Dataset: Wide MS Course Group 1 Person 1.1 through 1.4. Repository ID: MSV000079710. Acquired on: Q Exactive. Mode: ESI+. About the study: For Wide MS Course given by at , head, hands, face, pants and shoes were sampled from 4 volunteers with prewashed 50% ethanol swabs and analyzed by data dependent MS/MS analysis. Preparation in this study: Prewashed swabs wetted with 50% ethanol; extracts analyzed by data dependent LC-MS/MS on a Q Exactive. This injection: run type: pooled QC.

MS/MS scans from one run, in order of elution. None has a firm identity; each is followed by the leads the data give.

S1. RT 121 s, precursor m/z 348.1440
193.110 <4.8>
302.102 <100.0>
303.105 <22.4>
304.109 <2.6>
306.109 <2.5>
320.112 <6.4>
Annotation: C18H22NO6+; most likely C18H21NO6 as [M+H]+. No structure assigned.
Peak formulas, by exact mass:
  302.102 C16H16NO5+
Possible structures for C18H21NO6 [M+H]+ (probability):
  CCOC(=O)C1=C(O)C(=Cc2cc(OC)c(OC)c(OC)c2)N=C1C, p=0.12
  other, p=0.88

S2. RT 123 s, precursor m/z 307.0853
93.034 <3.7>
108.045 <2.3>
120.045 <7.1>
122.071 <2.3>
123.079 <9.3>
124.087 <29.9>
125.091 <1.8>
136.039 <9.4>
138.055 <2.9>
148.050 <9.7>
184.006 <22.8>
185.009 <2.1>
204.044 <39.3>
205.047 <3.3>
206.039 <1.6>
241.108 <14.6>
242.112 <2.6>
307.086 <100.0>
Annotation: Likely Cc1cc(C)nc(NS(=O)(=O)c2ccc(NC=O)cc2)n1 (C13H14N4O3S, [M+H]+). Class: Benzene and substituted derivatives.
Peak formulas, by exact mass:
  93.034 C6H5O+
  108.045 C6H6NO+
  120.045 C7H6NO+
  122.071 C6H8N3+
  123.079 C6H9N3+•
  124.087 C6H10N3+
  136.039 C7H6NO2+
  138.055 C7H8NO2+
  148.050 C7H6N3O+
  184.006 C7H6NO3S+
  206.039 C9H8N3OS+
  241.108 C13H13N4O+
  307.086 C13H15N4O3S+ (precursor)
Possible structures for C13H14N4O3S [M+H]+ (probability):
  Cc1cc(C)nc(NS(=O)(=O)c2ccc(NC=O)cc2)n1, p=0.73
  other, p=0.27

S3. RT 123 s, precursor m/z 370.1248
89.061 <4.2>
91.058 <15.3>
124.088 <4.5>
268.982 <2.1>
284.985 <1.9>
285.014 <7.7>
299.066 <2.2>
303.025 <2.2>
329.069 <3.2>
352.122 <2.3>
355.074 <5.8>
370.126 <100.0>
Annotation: Tentative composition C18H21NNaO6+. This ion alone may not settle the call.

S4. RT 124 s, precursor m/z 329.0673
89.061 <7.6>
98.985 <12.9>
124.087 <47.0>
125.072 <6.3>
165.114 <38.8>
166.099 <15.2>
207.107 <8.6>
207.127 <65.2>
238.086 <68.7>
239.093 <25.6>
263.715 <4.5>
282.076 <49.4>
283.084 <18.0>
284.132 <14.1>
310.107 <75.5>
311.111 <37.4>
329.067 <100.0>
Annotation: Ion formula C13H14N4NaO3S+; adduct and structure open. This ion alone may not settle the call.

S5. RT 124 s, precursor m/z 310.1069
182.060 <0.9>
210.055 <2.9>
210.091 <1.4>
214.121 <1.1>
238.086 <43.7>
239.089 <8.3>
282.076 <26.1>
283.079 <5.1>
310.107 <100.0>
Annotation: Tentative composition C18H16NO4+.
Peak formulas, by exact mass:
  210.055 C13H8NO2+
  238.086 C15H12NO2+
  310.107 C18H16NO4+ (precursor)

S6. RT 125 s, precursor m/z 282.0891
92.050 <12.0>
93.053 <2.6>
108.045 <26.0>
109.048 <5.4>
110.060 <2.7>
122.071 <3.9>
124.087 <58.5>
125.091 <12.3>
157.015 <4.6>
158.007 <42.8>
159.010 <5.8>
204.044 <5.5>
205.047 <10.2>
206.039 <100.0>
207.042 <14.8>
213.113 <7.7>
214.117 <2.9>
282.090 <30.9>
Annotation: By mass alone: 124.087 C6H10N3+, 108.045 C6H6NO+, 92.050 C6H6N+. No confident formula. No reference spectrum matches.

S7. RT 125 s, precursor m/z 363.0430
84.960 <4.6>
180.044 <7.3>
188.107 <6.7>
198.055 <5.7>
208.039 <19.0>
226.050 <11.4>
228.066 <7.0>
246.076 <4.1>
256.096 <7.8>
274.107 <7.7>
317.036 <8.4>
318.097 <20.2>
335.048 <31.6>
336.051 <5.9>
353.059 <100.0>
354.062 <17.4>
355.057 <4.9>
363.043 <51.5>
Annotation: Likely metal adduct ion.

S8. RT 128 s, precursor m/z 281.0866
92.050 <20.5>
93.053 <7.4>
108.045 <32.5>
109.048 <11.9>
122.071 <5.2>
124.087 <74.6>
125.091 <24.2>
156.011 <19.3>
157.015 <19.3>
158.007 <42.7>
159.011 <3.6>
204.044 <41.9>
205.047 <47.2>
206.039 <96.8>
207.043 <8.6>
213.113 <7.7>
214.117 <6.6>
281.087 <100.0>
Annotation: By mass alone: 124.087 C6H10N3+, 122.071 C6H8N3+, 108.045 C6H6NO+, 92.050 C6H6N+. No confident formula. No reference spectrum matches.
